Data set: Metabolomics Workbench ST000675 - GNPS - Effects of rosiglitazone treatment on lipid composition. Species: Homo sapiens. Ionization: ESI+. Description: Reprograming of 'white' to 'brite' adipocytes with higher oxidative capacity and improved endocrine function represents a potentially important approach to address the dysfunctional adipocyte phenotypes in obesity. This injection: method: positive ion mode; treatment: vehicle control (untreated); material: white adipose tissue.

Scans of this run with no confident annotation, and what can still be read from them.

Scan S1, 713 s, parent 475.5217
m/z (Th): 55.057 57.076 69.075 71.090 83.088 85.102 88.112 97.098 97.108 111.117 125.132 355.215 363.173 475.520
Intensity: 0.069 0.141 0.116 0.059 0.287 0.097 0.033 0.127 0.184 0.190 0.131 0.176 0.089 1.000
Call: Small ions: 125.132 C9H17+, 111.117 C8H15+, 88.112 C5H14N+, 85.102 C6H13+.

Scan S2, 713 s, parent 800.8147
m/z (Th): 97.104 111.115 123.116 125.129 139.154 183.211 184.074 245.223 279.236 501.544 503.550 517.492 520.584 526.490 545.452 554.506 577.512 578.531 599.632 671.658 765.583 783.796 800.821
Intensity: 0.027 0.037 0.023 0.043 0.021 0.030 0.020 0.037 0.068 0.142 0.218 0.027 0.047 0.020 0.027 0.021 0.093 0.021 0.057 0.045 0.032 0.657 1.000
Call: Ion formula probably C54H106NO2+. A better scan would help confirm this. Confidence 0.77.
Peak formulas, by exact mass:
m/z 183.211 C13H27+
m/z 520.584 C36H74N+
m/z 783.796 C54H103O2+ loss of NH3
m/z 800.821 C54H106NO2+ (precursor)

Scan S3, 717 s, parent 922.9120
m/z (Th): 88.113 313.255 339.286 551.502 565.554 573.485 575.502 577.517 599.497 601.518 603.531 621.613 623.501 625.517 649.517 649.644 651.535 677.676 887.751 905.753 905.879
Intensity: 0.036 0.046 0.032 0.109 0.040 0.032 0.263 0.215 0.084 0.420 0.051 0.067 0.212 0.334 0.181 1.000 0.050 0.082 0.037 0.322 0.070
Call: Ion formula probably C59H120NO5+.

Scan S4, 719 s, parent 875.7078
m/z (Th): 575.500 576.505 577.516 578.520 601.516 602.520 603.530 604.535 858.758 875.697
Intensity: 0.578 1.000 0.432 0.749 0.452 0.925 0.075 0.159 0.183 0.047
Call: Ion formula probably C55H96NaO6+.
Peak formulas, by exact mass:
m/z 603.530 C37H72NaO4+

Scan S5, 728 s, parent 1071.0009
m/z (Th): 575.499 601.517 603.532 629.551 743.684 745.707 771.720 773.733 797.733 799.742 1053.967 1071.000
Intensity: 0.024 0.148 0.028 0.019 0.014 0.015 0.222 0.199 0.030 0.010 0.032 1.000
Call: Likely formula C69H128O6 ([M+NH4]+, ion C69H132NO6+). Likely class: Glycerolipids. Confidence 0.89.
Peak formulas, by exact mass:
m/z 601.517 C39H69O4+
m/z 603.532 C39H71O4+
m/z 629.551 C41H73O4+
m/z 745.707 C49H93O4+
m/z 771.720 C51H95O4+
m/z 773.733 C51H97O4+
m/z 797.733 C53H97O4+
m/z 1071.000 C69H132NO6+ (precursor)

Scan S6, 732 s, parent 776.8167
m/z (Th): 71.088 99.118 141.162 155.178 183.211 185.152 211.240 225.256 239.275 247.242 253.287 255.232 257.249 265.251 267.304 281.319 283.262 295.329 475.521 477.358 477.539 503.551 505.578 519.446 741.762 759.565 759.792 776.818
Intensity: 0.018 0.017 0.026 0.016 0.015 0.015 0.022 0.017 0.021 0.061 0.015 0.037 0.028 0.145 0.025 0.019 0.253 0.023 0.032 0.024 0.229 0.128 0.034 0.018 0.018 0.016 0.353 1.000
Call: Likely formula C52H102O2 ([M+NH4]+, ion C52H106NO2+). Confidence 0.88.
Ranked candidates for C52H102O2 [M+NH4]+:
31-methyltritriacontyl (Z)-octadec-9-enoate, CCCCCCCCC=CCCCCCCCC(=O)OCCCCCCCCCCCCCCCCCCCCCCCCCCCCCCC(C)CC, p=0.16
32-methyltritriacontyl (Z)-octadec-9-enoate, CCCCCCCCC=CCCCCCCCC(=O)OCCCCCCCCCCCCCCCCCCCCCCCCCCCCCCCC(C)C, p=0.08
tetratriacontyl (Z)-octadec-9-enoate, CCCCCCCCC=CCCCCCCCC(=O)OCCCCCCCCCCCCCCCCCCCCCCCCCCCCCCCCCC, p=0.07
CCCCCCCCC=CCCCCCCCC(=O)OCCC(C)CC(CCC(CC)CC(C)C(CC)CC(C)CCCC(C)CCCCCC)C(C)C, p=0.06
not listed, p=0.63
Peak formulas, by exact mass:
m/z 99.118 C7H15+
m/z 155.178 C11H23+
m/z 183.211 C13H27+
m/z 247.242 C18H31+
m/z 253.287 C18H37+
m/z 255.232 C16H31O2+
m/z 257.249 C16H33O2+
m/z 265.251 C18H33O+
m/z 267.304 C19H39+
m/z 281.319 C20H41+
m/z 283.262 C18H35O2+
m/z 475.521 C34H67+
m/z 477.539 C34H69+
m/z 759.792 C52H103O2+ loss of NH3
m/z 776.818 C52H106NO2+ (precursor)

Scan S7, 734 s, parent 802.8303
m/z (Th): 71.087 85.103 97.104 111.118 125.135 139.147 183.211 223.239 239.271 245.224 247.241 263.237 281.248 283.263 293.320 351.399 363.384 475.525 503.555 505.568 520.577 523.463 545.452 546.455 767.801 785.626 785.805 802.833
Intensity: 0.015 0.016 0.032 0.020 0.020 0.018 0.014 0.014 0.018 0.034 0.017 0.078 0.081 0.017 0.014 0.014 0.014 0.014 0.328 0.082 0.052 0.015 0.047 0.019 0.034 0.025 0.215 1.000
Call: Neutral losses: NH3 to 785.805. Small ions: 139.147 C10H19+, 111.118 C8H15+.

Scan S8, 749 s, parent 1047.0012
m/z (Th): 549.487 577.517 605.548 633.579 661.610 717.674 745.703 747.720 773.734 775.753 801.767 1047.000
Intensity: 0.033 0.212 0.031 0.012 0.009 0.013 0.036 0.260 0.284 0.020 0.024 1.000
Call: Likely formula C67H128O6 ([M+NH4]+, ion C67H132NO6+). Confidence 0.81.
Peak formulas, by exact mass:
m/z 577.517 C37H69O4+
m/z 605.548 C39H73O4+
m/z 633.579 C41H77O4+
m/z 717.674 C47H89O4+
m/z 745.703 C49H93O4+
m/z 747.720 C49H95O4+
m/z 773.734 C51H97O4+
m/z 775.753 C51H99O4+
m/z 801.767 C53H101O4+
m/z 1047.000 C67H132NO6+ (precursor)

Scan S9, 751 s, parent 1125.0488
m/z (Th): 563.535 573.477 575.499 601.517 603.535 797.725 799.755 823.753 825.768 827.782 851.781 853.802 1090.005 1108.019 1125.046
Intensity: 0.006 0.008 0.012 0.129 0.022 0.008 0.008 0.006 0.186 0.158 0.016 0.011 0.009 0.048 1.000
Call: Ion formula probably C73H138NO6+.
Peak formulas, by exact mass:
m/z 799.755 C53H99O4+
m/z 825.768 C55H101O4+
m/z 827.782 C55H103O4+
m/z 851.781 C57H103O4+
m/z 853.802 C57H105O4+
m/z 1108.019 C73H135O6+ loss of NH3
m/z 1125.046 C73H138NO6+ (precursor)

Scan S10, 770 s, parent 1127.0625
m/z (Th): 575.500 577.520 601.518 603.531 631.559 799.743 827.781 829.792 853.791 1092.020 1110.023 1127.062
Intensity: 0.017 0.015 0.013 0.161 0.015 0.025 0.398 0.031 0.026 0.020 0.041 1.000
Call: Ion formula probably C73H140NO6+.
Peak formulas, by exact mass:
m/z 827.781 C55H103O4+
m/z 1127.062 C73H140NO6+ (precursor)

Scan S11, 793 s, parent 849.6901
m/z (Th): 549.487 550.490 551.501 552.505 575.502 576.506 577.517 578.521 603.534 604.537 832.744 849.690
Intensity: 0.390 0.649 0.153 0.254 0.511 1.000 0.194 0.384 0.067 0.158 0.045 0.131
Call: Ion formula probably C53H94NaO6+.

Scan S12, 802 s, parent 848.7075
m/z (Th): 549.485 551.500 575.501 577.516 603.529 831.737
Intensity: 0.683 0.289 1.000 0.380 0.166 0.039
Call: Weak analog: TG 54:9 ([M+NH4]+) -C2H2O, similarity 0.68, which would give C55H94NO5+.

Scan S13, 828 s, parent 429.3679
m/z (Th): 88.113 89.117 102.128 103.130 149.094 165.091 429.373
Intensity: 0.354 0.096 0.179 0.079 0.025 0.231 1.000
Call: Tentative formulas, best first: C24H49N2O4+ 0.56. If right, neutral C24H48N2O4, [M+H]+. Assuming C24H49N2O4+: fragments: 165.091 C10H13O2+, 102.128 C6H16N+, 88.113 C5H14N+.

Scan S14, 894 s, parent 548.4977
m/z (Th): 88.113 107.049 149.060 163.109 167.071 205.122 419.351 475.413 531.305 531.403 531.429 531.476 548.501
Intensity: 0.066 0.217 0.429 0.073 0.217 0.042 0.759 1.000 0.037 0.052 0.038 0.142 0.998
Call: [M+NH4]+ of C35H62O3; probably Irganox 1076, CCCCCCCCCCCCCCCCCCOC(=O)CCc1cc(C(C)(C)C)c(O)c(C(C)(C)C)c1 or a near isomer. Likely class: Fatty Acyls. Confidence 0.87.
Ranked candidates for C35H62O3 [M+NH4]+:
Irganox 1076, CCCCCCCCCCCCCCCCCCOC(=O)CCc1cc(C(C)(C)C)c(O)c(C(C)(C)C)c1, p=0.39
octadecyl 3-(2,3-ditert-butyl-4-hydroxyphenyl)propanoate, CCCCCCCCCCCCCCCCCCOC(=O)CCc1ccc(O)c(C(C)(C)C)c1C(C)(C)C, p=0.03
not listed, p=0.58
Peak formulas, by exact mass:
m/z 107.049 C7H7O+
m/z 149.060 C9H9O2+
m/z 167.071 C9H11O3+
m/z 205.122 C13H17O2+
m/z 419.351 C27H47O3+ loss of C8H19N
m/z 475.413 C31H55O3+ loss of C4H11N
m/z 531.476 C35H63O3+ loss of NH3
m/z 548.501 C35H66NO3+ (precursor)

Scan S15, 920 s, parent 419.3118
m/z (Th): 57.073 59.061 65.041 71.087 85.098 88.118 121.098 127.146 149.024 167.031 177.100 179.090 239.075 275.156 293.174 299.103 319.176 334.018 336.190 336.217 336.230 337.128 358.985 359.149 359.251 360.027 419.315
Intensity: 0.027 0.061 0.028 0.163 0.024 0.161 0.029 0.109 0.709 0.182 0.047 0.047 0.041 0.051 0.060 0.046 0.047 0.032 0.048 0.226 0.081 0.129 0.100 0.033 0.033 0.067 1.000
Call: Ion formula probably C26H43O4+. Confidence 0.66.
Ranked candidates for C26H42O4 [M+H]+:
Diisononyl phthalate, CC(C)CCCCCCOC(=O)c1ccccc1C(=O)OCCCCCCC(C)C, p=0.07
bis(4,5,5-trimethylhexyl) benzene-1,2-dicarboxylate, CC(CCCOC(=O)c1ccccc1C(=O)OCCCC(C)C(C)(C)C)C(C)(C)C, p=0.03
not listed, p=0.90
Peak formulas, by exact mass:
m/z 71.087 C5H11+
m/z 149.024 C8H5O3+
m/z 293.174 C17H25O4+ loss of C9H18
m/z 336.230 C20H32O4+•
m/z 419.315 C26H43O4+ (precursor)

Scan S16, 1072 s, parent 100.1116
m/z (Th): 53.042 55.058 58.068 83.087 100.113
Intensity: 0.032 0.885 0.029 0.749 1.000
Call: Composition C6H14N+; not identified further.

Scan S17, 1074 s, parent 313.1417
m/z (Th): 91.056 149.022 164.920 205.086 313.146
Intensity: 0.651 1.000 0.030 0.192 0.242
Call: Ion formula probably C19H21O4+. A better scan would help confirm this.

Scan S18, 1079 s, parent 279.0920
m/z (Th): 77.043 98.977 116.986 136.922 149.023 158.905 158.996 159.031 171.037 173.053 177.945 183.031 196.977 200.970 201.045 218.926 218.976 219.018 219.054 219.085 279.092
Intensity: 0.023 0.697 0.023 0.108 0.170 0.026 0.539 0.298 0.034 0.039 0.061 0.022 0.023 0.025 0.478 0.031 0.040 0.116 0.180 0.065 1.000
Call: Composition C18H16OP+; not identified further. Much of the strong signal is not assigned to this ion.

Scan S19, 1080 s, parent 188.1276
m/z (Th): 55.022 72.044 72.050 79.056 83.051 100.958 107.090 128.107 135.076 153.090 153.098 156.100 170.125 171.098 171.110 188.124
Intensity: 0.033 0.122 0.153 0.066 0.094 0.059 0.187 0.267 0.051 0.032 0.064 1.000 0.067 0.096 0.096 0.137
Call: Composition C9H18NO3+; not identified further. A better scan would help confirm this. Much of the strong signal is not assigned to this ion.
